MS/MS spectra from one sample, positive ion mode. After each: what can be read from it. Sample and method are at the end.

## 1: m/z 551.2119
vs, >50% at m/z 167.070 [C9H11O3+],371.149 [C21H23O6+].
s, 15-50% at m/z 137.060 [C8H9O2+],177.055 [C10H9O3+].
m, 4-15% at m/z 129.070 [C10H9+],149.060 [C9H9O2+],157.065 [C11H9O+],181.049 [C9H9O4+],189.091 [C12H13O2+],217.086 [C13H13O3+].
Assignment: Likely formula C27H34O12 ([M+H]+, ion C27H35O12+). Energy setting: 27.5.
Structure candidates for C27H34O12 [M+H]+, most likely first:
COc1cc(CC2COC(=O)C2Cc2cc(OC)c(O)c(OC)c2)ccc1OC1OC(CO)C(O)C(O)C1O (in silico), p=6%
COc1cc(CC2COC(=O)C2Cc2cc(OC)c(OC3OC(CO)C(O)C(O)C3O)c(OC)c2)ccc1O (in silico), p=4%
not listed, p=90%

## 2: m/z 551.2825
vs, >50% at m/z 551.283 [C27H44NaO10+ precursor].
w, <4% at m/z 79.055 [C6H7+],81.070 [C6H9+],93.071 [C7H9+],97.065 [C6H9O+],109.101 [C8H13+],251.126 [C12H20NaO4+],285.101,389.230,533.277.
Assignment: Ion formula probably C27H44NaO10+. Energy setting: 27.5.

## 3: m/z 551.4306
vs, >50% at m/z 551.431 [C33H59O6+ precursor].
s, 15-50% at m/z 57.071 [C4H9+],67.055 [C5H7+],71.086 [C5H11+],81.034 [C5H5O+],81.071 [C6H9+],91.055 [C7H7+],95.086 [C7H11+],193.122 [C12H17O2+],211.133 [C12H19O3+].
Assignment: Ion formula probably C33H59O6+. Energy setting: 27.5.

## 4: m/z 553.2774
vs, >50% at m/z 553.278 [C30H42NaO8+ precursor].
w, <4% at m/z 53.927,67.055 [C5H7+],97.102 [C7H13+],105.109,109.102 [C8H13+],133.093.
Assignment: [M+Na]+ of C30H42O8; a weak lead is Proscillaridin, CC1OC(OC2C=C3CCC4C(CCC5(C)C(c6ccc(=O)oc6)CCC45O)C3(C)CC2)C(O)C(O)C1O or something close to it. Energy setting: 27.5.
Structure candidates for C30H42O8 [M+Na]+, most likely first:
Proscillaridin, CC1OC(OC2C=C3CCC4C(CCC5(C)C(c6ccc(=O)oc6)CCC45O)C3(C)CC2)C(O)C(O)C1O, p=52%
not listed, p=48%

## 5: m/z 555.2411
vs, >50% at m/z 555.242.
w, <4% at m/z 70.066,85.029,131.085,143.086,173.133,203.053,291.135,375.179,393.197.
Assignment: Neutral losses: C6H12O6 to 375.179. Low-mass fragments fit 173.133 C13H17+, 143.086 C11H11+, 131.085 C10H11+. No formula scored well. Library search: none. Energy setting: 27.5.

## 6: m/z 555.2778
vs, >50% at m/z 555.276 [C26H44NaO11+ precursor].
m, 4-15% at m/z 333.079 [C11H18NaO10+].
w, <4% at m/z 85.029 [C4H5O2+],97.065 [C6H9O+],221.115 [C11H18NaO3+],275.074 [C9H16NaO8+],317.085 [C11H18NaO9+],335.095 [C11H20NaO10+],375.249,423.235.
Assignment: Ion formula probably C26H44NaO11+. Energy setting: 27.5.

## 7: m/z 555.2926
vs, >50% at m/z 98.985 [H4O4P+],155.010 [C3H8O5P+],313.274 [C19H37O3+].
s, 15-50% at m/z 57.071 [C4H9+],71.086 [C5H11+].
m, 4-15% at m/z 67.055 [C5H7+],81.071 [C6H9+],85.102 [C6H13+],95.086 [C7H11+],239.237 [C16H31O+].
Assignment: Probably LPI 16:0, C25H49O12P, as [M+H-H2O]+. Energy setting: 27.5.

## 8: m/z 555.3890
vs, >50% at m/z 57.071 [C4H9+],67.055 [C5H7+],71.086 [C5H11+],81.071 [C6H9+],95.086 [C7H11+],299.149 [C15H23O6+],313.274 [C19H37O3+],537.378 [C31H53O7+ (loss of H2O)].
s, 15-50% at m/z 55.055 [C4H7+],133.101 [C10H13+].
Assignment: Ion formula probably C31H55O8+. Energy setting: 27.5.

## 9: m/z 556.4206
vs, >50% at m/z 163.112 [C11H15O+],227.128 [C12H19O4+],283.154,313.273,521.382.
s, 15-50% at m/z 57.071 [C4H9+],93.070 [C7H9+],95.086 [C7H11+],135.117 [C10H15+],145.101 [C11H13+].
Assignment: Likely formula C31H54O7 ([M+NH4]+, ion C31H58NO7+). Likely class: Glycerolipids. Energy setting: 27.5.

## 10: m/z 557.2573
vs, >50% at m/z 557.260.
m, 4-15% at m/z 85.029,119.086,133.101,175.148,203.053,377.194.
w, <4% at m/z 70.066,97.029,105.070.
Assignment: Low-mass fragments fit 133.101 C10H13+, 119.086 C9H11+, 105.070 C8H9+, 97.029 C5H5O2+, 85.029 C4H5O2+. No formula scored well. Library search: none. Energy setting: 27.5.

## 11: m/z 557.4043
vs, >50% at m/z 55.055 [C4H7+],57.071 [C4H9+],67.055 [C5H7+],71.086 [C5H11+],81.071 [C6H9+],95.086 [C7H11+],109.102 [C8H13+],467.373 [C28H51O5+ (loss of C3H6O3)].
s, 15-50% at m/z 313.273,341.268.
Assignment: Ion formula probably C31H57O8+. Energy setting: 27.5.

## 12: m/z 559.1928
vs, >50% at m/z 147.055 [C8H7N2O+],397.139 [C21H21N2O6+].
s, 15-50% at m/z 129.045 [C8H5N2+],159.055 [C9H7N2O+],177.066 [C9H9N2O2+],187.050 [C10H7N2O2+].
m, 4-15% at m/z 215.083 [C12H11N2O2+],229.097 [C13H13N2O2+],327.098 [C17H15N2O5+],379.128.
Assignment: Ion formula probably C27H31N2O11+. Energy setting: 27.5.

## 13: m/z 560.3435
vs, >50% at m/z 81.034 [C5H5O+],267.159 [C15H23O4+],283.154 [C15H23O5+],475.269.
s, 15-50% at m/z 67.055 [C5H7+],79.055 [C6H7+],81.071 [C6H9+],91.055 [C7H7+],93.070 [C7H9+],383.222.
Assignment: Likely formula C28H46O10 ([M+NH4]+, ion C28H50NO10+). Energy setting: 27.5.

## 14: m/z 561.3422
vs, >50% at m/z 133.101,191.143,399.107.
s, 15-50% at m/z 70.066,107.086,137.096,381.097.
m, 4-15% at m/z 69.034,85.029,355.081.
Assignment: Low-mass fragments fit 137.096 C9H13O+, 133.101 C10H13+, 107.086 C8H11+, 85.029 C4H5O2+. No formula scored well. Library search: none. Energy setting: 27.5.

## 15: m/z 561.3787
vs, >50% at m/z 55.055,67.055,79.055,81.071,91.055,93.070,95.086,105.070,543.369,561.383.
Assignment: Neutral losses: H2O to 543.369. Low-mass fragments fit 105.070 C8H9+, 95.086 C7H11+, 93.070 C7H9+, 91.055 C7H7+. Possible markers: 91.055 (benzyl or tropylium). No formula scored well. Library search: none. Energy setting: 27.5.

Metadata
Species named by the depositors: Hydrangea macrophylla
MS platform: Q Exactive
Dataset: Reference metabolome of Hydrangea macrophylla, several tissues, redundant spectra removed
